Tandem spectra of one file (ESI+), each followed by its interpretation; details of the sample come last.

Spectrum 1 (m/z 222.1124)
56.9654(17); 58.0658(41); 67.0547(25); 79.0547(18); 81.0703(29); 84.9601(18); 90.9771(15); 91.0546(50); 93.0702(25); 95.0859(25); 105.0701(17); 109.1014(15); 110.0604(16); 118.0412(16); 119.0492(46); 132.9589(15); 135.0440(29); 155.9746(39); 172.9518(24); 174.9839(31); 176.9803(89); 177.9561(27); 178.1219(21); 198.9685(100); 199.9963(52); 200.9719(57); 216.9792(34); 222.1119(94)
Ion formula probably C12H16NO3+. The call may need more than this one scan. Retention time: 7.1 min.

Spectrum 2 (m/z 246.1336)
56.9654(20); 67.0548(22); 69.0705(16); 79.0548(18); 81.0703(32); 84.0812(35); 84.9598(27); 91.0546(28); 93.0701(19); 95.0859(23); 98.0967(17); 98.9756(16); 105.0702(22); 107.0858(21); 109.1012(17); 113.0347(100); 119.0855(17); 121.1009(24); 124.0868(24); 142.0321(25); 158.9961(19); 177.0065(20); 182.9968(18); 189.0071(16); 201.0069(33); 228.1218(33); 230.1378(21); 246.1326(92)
Ion formula probably C11H20NO5+. Another ion of the same compound would help confirm this. Retention time: 7.3 min.

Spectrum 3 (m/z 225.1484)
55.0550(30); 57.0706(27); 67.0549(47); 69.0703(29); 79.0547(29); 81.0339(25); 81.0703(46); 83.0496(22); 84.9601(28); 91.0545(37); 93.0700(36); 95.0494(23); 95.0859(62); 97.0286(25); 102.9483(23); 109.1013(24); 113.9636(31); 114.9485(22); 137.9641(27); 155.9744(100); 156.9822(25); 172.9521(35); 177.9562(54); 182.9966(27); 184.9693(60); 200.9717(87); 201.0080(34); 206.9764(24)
Ion formula probably C13H21O3+. This scan alone may not settle the call. Much of the strong signal is not assigned to this ion. Retention time: 7.3 min.

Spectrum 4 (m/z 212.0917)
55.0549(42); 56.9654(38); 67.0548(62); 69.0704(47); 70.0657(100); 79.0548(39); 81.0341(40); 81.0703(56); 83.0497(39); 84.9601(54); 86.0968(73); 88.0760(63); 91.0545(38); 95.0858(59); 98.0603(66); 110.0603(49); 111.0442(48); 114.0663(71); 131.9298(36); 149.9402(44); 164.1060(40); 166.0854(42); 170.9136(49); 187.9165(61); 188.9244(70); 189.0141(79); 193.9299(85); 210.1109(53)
Ion formula probably C10H14NO4+. (p = 0.69). Retention time: 6.6 min.
Peak assignments: 55.0549 = C4H7+ (C6H7NO4 lost); 67.0548 = C5H7+ (C5H7NO4 lost); 69.0704 = C5H9+ (C5H5NO4 lost); 70.0657 = C4H8N+ (C6H6O4 lost); 79.0548 = C6H7+ (C4H7NO4 lost); 81.0341 = C5H5O+ (C5H9NO3 lost); 81.0703 = C6H9+ (C4H5NO4 lost); 83.0497 = C5H7O+ (C5H7NO3 lost); 88.0760 = C4H10NO+ (C6H4O3 lost); 91.0545 = C7H7+ (C3H7NO4 lost); 95.0858 = C7H11+ (C3H3NO4 lost); 98.0603 = C5H8NO+ (C5H6O3 lost); 110.0603 = C6H8NO+ (C4H6O3 lost); 111.0442 = C6H7O2+ (C4H7NO2 lost)

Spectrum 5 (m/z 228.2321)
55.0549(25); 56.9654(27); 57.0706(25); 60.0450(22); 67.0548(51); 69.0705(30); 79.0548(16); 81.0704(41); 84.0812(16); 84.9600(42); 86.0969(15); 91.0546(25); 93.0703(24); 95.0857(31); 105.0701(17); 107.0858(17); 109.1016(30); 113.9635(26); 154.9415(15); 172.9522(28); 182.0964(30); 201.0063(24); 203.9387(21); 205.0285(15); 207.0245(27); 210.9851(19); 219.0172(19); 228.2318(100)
Ion formula probably C14H30NO+. Retention time: 7.4 min.

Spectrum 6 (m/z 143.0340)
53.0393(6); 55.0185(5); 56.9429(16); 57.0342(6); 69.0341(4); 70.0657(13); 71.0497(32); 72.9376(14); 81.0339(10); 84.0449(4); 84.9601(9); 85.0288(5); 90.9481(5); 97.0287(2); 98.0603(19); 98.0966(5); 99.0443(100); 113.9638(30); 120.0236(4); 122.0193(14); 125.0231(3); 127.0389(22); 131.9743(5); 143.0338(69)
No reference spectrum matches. No formula scored well. Mass differences fit CO2 to 99.0443. By mass alone: 127.0389 C6H7O3+, 99.0443 C5H7O2+, 85.0288 C4H5O2+, 81.0339 C5H5O+, 71.0497 C4H7O+, 57.0342 C3H5O+, 53.0393 C4H5+. Retention time: 7.3 min.

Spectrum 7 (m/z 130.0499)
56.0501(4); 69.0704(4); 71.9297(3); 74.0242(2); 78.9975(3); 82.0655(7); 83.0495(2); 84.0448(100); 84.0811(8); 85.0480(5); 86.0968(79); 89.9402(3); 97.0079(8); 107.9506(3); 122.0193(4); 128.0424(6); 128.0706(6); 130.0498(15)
Likely Pyroglutamic acid, O=C1CCC(C(=O)O)N1 or a close isomer (C5H7NO3, [M+H]+). (p = 0.77). Retention time: 6.7 min.
Chance of each structure for C5H7NO3 [M+H]+: Pyroglutamic acid, O=C1CCC(C(=O)O)N1, p=0.41; 4-hydroxy-2,3-dihydro-1H-pyrrole-2-carboxylic acid, O=C(O)C1CC(O)=CN1, p=0.03; something else, p=0.56
Peak assignments: 56.0501 = C3H6N+ (C2H2O3 lost); 84.0448 = C4H6NO+ (CH2O2 lost); 130.0498 = precursor

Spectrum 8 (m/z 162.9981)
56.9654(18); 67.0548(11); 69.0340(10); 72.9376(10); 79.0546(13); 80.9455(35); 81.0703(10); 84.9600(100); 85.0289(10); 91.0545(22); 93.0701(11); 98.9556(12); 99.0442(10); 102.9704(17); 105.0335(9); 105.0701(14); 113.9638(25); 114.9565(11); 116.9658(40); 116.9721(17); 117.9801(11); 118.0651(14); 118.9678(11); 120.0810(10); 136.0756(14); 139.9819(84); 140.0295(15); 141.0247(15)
Likely inorganic or metal-containing ion. (p = 0.80). Retention time: 6.7 min.

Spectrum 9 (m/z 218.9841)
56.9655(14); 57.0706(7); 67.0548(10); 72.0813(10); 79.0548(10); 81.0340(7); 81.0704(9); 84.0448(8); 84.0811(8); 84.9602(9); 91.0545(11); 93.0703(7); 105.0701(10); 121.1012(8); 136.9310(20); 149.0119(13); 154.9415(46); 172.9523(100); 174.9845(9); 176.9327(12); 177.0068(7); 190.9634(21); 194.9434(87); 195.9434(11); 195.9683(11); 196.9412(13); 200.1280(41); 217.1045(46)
Likely inorganic or metal-containing ion. This scan alone may not settle the call. (p = 0.78). Retention time: 6.7 min.

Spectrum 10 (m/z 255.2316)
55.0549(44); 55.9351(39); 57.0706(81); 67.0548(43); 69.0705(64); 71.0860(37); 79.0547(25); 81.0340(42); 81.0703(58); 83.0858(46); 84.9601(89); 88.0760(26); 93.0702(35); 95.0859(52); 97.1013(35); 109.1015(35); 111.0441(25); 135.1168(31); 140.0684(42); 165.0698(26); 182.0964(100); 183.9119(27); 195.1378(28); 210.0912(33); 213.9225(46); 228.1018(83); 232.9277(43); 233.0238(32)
The ion is C16H31O2+. Much of the strong signal is not assigned to this ion. Retention time: 6.6 min.

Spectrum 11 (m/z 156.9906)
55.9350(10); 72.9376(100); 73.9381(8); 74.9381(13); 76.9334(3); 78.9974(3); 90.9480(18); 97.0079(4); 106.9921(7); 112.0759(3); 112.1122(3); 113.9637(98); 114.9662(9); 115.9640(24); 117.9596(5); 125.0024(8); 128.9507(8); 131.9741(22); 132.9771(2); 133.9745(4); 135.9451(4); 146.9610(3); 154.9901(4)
Likely inorganic or metal-containing ion. (p = 0.80). Retention time: 6.4 min.

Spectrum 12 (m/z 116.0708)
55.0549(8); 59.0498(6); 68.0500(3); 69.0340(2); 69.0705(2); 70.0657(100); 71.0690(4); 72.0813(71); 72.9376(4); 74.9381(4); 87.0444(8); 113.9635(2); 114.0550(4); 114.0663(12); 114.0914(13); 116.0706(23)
Tentatively Proline, O=C(O)C1CCCN1 (C5H9NO2, [M+H]+). (p = 0.68). Retention time: 6.6 min.
Chance of each structure for C5H9NO2 [M+H]+: Proline, O=C(O)C1CCCN1, p=0.68; 2-imino-3-methylbutanoic acid, CC(C)C(=N)C(=O)O, p=0.04; 2-(prop-1-enylamino)acetic acid, CC=CNCC(=O)O, p=0.03; something else, p=0.25
Peak assignments: 55.0549 = C4H7+ (CH3NO2 lost); 59.0498 = C3H7O+ (C2H3NO lost); 70.0657 = C4H8N+ (CH2O2 lost); 72.0813 = C4H10N+ (CO2 lost); 87.0444 = C4H7O2+ (CH3N lost); 116.0706 = precursor

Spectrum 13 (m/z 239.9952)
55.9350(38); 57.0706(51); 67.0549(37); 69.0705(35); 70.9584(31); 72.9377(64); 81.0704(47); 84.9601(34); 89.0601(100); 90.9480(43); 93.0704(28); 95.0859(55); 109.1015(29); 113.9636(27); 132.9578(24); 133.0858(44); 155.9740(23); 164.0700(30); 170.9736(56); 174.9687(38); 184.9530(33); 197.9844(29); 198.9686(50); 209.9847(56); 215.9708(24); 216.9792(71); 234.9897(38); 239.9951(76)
Likely inorganic or metal-containing ion. (p = 0.80). Retention time: 6.7 min.

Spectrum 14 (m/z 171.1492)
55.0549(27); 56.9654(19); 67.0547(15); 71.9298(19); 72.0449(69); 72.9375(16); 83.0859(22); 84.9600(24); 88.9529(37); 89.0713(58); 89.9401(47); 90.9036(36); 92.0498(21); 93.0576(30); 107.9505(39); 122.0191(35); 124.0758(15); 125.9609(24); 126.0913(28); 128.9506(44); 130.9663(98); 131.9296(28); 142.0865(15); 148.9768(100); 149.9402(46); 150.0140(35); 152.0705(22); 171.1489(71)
The ion is C9H19N2O+. Much of the strong signal is not assigned to this ion. Retention time: 7.2 min.

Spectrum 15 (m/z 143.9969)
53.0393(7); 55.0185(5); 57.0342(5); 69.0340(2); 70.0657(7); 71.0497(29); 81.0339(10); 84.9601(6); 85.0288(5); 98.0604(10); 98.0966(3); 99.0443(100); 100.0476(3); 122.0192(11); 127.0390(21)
Likely inorganic or metal-containing ion. This scan alone may not settle the call. (p = 0.78). Retention time: 7.4 min.

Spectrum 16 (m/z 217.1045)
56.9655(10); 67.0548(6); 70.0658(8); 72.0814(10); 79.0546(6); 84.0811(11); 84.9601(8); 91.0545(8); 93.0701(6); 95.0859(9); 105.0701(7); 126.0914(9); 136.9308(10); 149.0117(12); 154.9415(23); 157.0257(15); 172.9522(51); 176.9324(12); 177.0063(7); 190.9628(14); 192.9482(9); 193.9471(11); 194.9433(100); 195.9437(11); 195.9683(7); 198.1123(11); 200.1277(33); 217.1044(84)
Likely inorganic or metal-containing ion. This scan alone may not settle the call. (p = 0.78). Retention time: 7.2 min.

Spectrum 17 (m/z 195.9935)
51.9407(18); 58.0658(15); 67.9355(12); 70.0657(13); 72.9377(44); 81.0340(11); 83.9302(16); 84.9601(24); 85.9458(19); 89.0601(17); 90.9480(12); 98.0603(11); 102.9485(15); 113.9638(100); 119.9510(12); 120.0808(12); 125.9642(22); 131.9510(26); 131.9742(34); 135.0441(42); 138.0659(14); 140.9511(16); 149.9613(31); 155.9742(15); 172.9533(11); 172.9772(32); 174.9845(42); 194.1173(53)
Likely inorganic or metal-containing ion. (p = 0.80). Retention time: 6.5 min.

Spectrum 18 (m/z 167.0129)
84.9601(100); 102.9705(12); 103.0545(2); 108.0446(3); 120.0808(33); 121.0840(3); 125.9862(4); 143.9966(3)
Reads as calcium adduct ion (CaC5H7N2O2+). (p = 0.86). Retention time: 7.4 min.

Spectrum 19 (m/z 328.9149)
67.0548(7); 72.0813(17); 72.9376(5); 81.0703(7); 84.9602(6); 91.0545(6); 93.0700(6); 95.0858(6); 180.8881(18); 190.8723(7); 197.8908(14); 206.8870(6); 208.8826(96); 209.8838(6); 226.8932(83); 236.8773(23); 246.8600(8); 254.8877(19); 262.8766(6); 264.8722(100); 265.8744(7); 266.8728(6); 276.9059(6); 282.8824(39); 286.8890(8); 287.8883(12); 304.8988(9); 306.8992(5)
Likely inorganic or metal-containing ion. (p = 0.80). Retention time: 6.4 min.

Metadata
Acquired on: Q Exactive Plus
Method: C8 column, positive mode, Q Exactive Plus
Run type: blank
Project: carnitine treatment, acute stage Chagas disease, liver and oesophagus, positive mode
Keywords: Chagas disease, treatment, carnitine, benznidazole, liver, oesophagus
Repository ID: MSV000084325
